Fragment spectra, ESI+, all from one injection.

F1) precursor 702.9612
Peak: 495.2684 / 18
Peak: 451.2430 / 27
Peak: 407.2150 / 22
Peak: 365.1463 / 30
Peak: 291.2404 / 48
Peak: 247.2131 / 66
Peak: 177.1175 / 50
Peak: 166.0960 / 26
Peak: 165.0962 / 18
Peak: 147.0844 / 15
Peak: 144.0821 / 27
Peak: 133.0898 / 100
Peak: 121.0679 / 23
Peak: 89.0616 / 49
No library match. No formula scored well. Low-mass fragments fit 89.0616 C4H9O2+. Often a marker: 89.0616 (polyethylene glycol unit); isomers are possible. RT = 7.0 min

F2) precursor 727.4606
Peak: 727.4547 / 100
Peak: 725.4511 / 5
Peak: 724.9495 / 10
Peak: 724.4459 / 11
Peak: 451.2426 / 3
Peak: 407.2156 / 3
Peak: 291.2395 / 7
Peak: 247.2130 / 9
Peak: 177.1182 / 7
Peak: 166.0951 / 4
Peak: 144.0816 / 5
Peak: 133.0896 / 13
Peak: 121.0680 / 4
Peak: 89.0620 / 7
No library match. No formula scored well. RT = 7.0 min

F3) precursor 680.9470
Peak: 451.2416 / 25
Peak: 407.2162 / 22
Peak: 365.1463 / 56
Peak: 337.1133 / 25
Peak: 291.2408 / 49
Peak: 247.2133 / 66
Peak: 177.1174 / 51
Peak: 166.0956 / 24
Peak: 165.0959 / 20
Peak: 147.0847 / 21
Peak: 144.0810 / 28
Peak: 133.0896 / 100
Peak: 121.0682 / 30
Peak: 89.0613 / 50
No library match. No formula scored well. Low-mass fragments fit 89.0613 C4H9O2+. Often a marker: 89.0613 (polyethylene glycol unit); isomers are possible. RT = 7.0 min

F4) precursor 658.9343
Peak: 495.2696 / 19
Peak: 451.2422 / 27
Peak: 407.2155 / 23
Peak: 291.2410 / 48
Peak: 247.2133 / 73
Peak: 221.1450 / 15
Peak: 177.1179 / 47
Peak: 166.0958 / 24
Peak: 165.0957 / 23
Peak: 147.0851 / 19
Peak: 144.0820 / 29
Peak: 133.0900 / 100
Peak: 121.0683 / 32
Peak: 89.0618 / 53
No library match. No formula scored well. RT = 7.0 min

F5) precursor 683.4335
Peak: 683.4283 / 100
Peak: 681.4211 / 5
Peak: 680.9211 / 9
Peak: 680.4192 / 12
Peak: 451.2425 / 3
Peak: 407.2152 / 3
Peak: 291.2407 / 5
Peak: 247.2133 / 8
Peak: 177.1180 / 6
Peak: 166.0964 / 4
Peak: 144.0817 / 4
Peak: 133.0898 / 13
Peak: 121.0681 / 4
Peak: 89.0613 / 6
Ion formula probably C35H64NaO11+. A better scan would help confirm this. RT = 7.0 min

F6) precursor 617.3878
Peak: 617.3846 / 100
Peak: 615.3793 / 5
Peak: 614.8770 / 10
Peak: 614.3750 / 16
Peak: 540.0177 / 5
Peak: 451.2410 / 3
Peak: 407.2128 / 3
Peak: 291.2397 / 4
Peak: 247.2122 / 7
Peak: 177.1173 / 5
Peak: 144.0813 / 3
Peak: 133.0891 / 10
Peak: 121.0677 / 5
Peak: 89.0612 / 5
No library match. No formula scored well. Low-mass fragments fit 89.0612 C4H9O2+. Often a marker: 89.0612 (polyethylene glycol unit); isomers are possible. RT = 7.0 min

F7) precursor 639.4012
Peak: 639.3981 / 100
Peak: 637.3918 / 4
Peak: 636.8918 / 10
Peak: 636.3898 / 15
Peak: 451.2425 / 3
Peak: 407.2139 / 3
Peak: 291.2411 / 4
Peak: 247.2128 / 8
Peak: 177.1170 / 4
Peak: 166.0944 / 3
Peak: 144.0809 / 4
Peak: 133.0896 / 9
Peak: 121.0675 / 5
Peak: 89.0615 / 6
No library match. No formula scored well. Low-mass fragments fit 89.0615 C4H9O2+. Often a marker: 89.0615 (polyethylene glycol unit); isomers are possible. RT = 7.0 min

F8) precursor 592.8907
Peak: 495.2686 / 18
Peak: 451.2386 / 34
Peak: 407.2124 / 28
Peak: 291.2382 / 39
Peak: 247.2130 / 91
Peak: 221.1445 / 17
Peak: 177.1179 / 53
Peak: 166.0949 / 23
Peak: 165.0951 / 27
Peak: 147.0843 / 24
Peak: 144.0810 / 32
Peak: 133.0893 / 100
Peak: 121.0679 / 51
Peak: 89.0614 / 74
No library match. No formula scored well. Low-mass fragments fit 89.0614 C4H9O2+. Often a marker: 89.0614 (polyethylene glycol unit); isomers are possible. RT = 7.0 min

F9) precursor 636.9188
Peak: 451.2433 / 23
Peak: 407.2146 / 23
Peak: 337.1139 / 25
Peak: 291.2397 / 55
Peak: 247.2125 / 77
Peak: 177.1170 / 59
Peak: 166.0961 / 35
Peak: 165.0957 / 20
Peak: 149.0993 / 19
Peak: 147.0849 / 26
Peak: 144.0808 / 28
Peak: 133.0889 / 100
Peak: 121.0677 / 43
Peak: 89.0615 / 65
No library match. No formula scored well. Low-mass fragments fit 89.0615 C4H9O2+. Often a marker: 89.0615 (polyethylene glycol unit); isomers are possible. RT = 7.0 min

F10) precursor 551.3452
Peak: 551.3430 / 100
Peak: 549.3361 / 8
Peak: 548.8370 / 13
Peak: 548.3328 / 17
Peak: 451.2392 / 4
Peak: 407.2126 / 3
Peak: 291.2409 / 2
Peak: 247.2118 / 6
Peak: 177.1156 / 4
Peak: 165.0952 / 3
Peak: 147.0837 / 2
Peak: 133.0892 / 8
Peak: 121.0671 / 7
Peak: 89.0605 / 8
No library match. No formula scored well. Low-mass fragments fit 89.0605 C4H9O2+. Often a marker: 89.0605 (polyethylene glycol unit); isomers are possible. RT = 7.0 min

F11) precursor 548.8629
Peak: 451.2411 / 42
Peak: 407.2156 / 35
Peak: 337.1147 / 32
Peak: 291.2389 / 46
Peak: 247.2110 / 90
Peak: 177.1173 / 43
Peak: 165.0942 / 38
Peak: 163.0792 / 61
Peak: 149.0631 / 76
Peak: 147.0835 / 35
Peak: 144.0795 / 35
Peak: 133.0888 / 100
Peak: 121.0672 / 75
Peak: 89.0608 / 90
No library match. No formula scored well. Low-mass fragments fit 89.0608 C4H9O2+. Often a marker: 89.0608 (polyethylene glycol unit); isomers are possible. RT = 7.0 min

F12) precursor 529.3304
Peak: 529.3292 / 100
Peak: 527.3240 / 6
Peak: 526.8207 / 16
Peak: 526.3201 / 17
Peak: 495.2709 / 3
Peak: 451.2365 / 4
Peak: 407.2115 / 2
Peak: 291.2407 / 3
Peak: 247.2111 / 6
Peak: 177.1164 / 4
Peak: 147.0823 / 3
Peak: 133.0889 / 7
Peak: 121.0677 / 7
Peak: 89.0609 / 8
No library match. No formula scored well. Low-mass fragments fit 89.0609 C4H9O2+. Often a marker: 89.0609 (polyethylene glycol unit); isomers are possible. RT = 7.1 min

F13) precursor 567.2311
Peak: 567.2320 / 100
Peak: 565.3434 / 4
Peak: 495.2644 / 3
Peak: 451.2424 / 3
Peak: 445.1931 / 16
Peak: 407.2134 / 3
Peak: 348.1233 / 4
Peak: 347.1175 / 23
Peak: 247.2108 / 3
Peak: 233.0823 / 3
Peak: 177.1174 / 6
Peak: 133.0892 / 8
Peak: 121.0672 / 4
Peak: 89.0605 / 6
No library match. No formula scored well. Low-mass fragments fit 89.0605 C4H9O2+. Often a marker: 89.0605 (polyethylene glycol unit); isomers are possible. RT = 7.1 min

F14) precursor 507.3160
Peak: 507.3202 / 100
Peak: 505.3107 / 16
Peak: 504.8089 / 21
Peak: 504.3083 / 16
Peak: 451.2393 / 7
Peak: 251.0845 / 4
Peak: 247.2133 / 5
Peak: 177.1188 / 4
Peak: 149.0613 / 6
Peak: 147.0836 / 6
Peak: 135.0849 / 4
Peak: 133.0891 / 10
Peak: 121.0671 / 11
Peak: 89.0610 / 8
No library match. No formula scored well. Low-mass fragments fit 89.0610 C4H9O2+. Often a marker: 89.0610 (polyethylene glycol unit); isomers are possible. RT = 7.1 min

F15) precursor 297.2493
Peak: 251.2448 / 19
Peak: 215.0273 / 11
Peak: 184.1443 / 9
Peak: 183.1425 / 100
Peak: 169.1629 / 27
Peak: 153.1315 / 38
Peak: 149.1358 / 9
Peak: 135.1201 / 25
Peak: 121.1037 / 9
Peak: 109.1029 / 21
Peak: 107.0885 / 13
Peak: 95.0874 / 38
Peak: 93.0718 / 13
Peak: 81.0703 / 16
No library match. No formula scored well. Losses from the precursor: CH2O2 to 251.2448. Low-mass fragments fit 95.0874 C7H11+. RT = 7.1 min

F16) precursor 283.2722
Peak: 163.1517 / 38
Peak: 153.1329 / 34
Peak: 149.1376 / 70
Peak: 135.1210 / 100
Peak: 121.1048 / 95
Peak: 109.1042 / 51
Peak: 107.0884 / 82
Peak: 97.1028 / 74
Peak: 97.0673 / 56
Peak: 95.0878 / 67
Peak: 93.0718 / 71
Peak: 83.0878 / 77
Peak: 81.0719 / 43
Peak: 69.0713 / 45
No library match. No formula scored well. Low-mass fragments fit 69.0713 C5H9+. RT = 7.2 min

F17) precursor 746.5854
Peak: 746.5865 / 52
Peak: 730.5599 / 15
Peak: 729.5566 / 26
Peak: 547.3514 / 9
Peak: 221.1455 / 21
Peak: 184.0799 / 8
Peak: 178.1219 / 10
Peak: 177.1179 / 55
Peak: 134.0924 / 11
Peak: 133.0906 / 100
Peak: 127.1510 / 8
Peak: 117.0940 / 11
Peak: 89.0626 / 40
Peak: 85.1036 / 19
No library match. No formula scored well. Losses from the precursor: NH3 to 729.5566. RT = 7.3 min

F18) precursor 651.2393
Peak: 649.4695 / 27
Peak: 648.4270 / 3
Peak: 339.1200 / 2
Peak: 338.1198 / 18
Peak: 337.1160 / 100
Ion formula probably C34H36N4NaO8+. RT = 7.3 min

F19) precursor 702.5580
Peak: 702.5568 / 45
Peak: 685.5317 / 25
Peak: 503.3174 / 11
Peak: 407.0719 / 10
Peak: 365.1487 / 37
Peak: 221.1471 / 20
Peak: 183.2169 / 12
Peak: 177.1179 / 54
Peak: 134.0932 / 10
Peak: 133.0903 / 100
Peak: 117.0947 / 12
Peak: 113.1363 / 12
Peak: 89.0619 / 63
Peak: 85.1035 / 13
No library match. No formula scored well. Losses from the precursor: NH3 to 685.5317. RT = 7.3 min

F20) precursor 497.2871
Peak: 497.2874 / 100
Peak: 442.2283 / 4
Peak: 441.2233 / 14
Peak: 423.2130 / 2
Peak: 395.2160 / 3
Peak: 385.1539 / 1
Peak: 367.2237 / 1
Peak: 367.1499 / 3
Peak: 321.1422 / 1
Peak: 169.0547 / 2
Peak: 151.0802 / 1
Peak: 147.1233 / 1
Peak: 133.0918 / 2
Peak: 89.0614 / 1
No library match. No formula scored well. Losses from the precursor: C4H8 to 441.2233. Low-mass fragments fit 147.1233 C5H15N4O+, 89.0614 C4H9O2+. RT = 7.7 min

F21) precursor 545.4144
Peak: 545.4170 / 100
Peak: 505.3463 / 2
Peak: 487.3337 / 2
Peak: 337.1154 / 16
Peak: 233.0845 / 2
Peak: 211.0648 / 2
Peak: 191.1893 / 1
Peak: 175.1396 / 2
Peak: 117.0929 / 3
Ion formula probably C32H58NaO5+. Another ion of the same compound would help confirm this. RT = 7.9 min

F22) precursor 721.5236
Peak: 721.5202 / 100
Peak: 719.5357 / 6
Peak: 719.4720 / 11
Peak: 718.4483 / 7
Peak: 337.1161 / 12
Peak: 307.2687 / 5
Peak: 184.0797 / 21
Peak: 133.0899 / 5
Ion formula probably C40H74NaO9+. Another ion of the same compound would help confirm this. RT = 8.0 min

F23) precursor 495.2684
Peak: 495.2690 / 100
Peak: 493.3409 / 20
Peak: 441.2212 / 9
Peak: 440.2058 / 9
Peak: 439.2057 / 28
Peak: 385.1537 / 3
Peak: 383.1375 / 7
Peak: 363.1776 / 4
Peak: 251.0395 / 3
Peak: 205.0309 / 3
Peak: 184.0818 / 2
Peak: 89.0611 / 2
Ion formula probably C30H40O4P+. A better scan would help confirm this. RT = 8.1 min.
Annotated peaks: 495.2690 precursor; 441.2212 C26H34O4P+ loss of C4H6; 439.2057 C26H32O4P+ loss of C4H8; 385.1537 C22H26O4P+; 383.1375 C22H24O4P+; 363.1776 C27H23O+
Structure candidates for C30H39O4P [M+H]+, most likely first: tris(4-tert-butylphenyl) phosphate, CC(C)(C)c1ccc(OP(=O)(Oc2ccc(C(C)(C)C)cc2)Oc2ccc(C(C)(C)C)cc2)cc1: 0.25; tris[4-(2-methylpropyl)phenyl] phosphate, CC(C)Cc1ccc(OP(=O)(Oc2ccc(CC(C)C)cc2)Oc2ccc(CC(C)C)cc2)cc1: 0.09; Tris(tert-butylphenyl) phosphate, CC(C)(C)c1ccccc1OP(=O)(Oc1ccccc1C(C)(C)C)Oc1ccccc1C(C)(C)C: 0.04; other: 0.62

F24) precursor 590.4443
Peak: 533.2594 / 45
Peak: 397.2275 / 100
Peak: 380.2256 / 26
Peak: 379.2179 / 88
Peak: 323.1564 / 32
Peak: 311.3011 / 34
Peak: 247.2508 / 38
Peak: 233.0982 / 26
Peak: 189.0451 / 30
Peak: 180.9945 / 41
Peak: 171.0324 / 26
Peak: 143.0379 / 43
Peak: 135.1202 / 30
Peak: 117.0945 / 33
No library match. No formula scored well. RT = 8.4 min

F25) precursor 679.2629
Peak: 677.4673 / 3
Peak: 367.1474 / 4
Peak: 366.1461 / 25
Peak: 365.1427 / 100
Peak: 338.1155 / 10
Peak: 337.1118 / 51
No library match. Ranked ion formulas (unconfirmed): C33H43O15+ (score 0.26, explains 86%). RT = 8.6 min

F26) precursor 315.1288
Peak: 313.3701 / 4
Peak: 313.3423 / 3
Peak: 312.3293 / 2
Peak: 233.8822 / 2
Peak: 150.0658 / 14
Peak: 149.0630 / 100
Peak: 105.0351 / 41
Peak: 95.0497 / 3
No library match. Ranked ion formulas (unconfirmed): C16H19N4OS+ (score 0.12, explains 77%). RT = 9.0 min

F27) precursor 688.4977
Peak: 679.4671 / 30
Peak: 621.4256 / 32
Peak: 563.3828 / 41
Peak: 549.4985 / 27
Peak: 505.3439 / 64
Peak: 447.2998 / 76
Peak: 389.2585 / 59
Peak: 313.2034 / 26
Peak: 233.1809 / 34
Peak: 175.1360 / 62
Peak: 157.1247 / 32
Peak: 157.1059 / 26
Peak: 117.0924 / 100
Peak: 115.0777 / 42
Ion formula probably C37H70NO10+. Another ion of the same compound would help confirm this. RT = 9.1 min.
Annotated peaks: 563.3828 C29H55O10+; 447.2998 C23H43O8+; 117.0924 C6H13O2+

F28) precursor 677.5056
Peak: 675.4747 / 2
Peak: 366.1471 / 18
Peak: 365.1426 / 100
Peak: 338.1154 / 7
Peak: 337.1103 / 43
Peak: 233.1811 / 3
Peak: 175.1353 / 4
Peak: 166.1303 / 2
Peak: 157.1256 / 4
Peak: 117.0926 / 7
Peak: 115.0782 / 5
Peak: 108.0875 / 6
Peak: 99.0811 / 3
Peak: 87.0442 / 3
Ion formula probably C37H70N2NaO7+. A better scan would help confirm this. RT = 9.1 min

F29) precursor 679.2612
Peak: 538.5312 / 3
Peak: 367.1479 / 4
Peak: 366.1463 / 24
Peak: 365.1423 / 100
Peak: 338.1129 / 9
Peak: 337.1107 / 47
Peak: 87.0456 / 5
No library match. Ranked ion formulas (unconfirmed): C33H43O15+ (score 0.35, explains 87%). RT = 9.2 min

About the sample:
Organism or sample type: Homo sapiens
MS platform: maXis
Preparation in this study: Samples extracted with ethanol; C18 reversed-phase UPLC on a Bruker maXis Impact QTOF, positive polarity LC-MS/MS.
Clinical group: healthy late preterm infant
Method: C18 RP-UPLC maXis Impact positive mode
Material: feces
Repository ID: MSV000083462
